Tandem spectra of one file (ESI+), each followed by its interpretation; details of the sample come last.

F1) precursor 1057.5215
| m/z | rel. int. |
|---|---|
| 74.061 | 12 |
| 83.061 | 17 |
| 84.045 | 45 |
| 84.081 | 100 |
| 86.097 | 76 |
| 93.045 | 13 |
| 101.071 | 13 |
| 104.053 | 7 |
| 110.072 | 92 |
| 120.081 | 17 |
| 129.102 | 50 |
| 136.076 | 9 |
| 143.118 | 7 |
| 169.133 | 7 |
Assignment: Small ions: 136.076 C8H10NO+, 120.081 C8H10N+, 110.072 C5H8N3+, 101.071 C4H9N2O+, 93.045 C5H5N2+, 86.097 C5H12N+, 84.081 C5H10N+, 84.045 C4H6NO+, 83.061 C4H7N2+, 74.061 C3H8NO+. Possible markers: 120.081 (phenylalanine immonium), 110.072 (histidine immonium), 86.097 (leucine or isoleucine immonium). RT = 6.0 min

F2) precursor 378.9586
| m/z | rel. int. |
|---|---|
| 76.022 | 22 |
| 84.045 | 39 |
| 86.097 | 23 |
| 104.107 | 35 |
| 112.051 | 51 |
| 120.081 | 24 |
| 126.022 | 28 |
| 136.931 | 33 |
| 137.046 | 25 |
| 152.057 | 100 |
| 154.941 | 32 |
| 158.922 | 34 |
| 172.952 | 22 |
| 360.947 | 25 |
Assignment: Small ions: 120.081 C8H10N+, 112.051 C4H6N3O+, 104.107 C5H14NO+, 86.097 C5H12N+, 84.045 C4H6NO+. Possible markers: 120.081 (phenylalanine immonium), 104.107 (choline), 84.045 (glutamate or glutamine fragment). RT = 0.5 min

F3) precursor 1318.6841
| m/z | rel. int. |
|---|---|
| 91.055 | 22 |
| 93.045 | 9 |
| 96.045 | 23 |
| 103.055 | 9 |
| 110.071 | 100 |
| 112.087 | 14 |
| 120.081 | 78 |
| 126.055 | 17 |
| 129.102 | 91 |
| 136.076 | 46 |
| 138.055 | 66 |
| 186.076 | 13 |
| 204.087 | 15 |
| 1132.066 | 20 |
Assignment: Small ions: 120.081 C8H10N+, 112.087 C5H10N3+, 110.071 C5H8N3+, 103.055 C8H7+, 96.045 C5H6NO+, 93.045 C5H5N2+, 91.055 C7H7+. Possible markers: 120.081 (phenylalanine immonium), 110.071 (histidine immonium), 91.055 (benzyl or tropylium). RT = 6.0 min

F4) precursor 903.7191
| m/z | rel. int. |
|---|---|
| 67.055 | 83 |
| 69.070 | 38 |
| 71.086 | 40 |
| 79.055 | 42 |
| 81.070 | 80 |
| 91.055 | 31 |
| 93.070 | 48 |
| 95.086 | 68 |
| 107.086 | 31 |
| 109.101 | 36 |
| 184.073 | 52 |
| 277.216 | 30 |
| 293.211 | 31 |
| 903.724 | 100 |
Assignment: Small ions: 109.101 C8H13+, 107.086 C8H11+, 95.086 C7H11+, 93.070 C7H9+, 91.055 C7H7+, 81.070 C6H9+, 79.055 C6H7+, 71.086 C5H11+, 69.070 C5H9+, 67.055 C5H7+. Possible markers: 91.055 (benzyl or tropylium). RT = 4.8 min

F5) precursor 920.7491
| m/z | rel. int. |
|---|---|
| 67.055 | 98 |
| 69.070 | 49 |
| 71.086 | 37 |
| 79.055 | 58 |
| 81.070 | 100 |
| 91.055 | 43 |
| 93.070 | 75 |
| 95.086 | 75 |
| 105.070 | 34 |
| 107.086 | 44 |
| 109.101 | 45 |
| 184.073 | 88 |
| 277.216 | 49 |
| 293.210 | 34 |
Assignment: Small ions: 109.101 C8H13+, 107.086 C8H11+, 105.070 C8H9+, 95.086 C7H11+, 93.070 C7H9+, 91.055 C7H7+, 81.070 C6H9+, 79.055 C6H7+, 71.086 C5H11+, 69.070 C5H9+, 67.055 C5H7+. Possible markers: 91.055 (benzyl or tropylium). RT = 4.4 min

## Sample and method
Species: Mus musculus
MS platform: Q Exactive
Sample metadata: material: heart slices; method: C8 column, positive mode, Q Exactive; extract: methanol-water (1:1); latitude and longitude as deposited: 35.19 N, 97.44 W
Title: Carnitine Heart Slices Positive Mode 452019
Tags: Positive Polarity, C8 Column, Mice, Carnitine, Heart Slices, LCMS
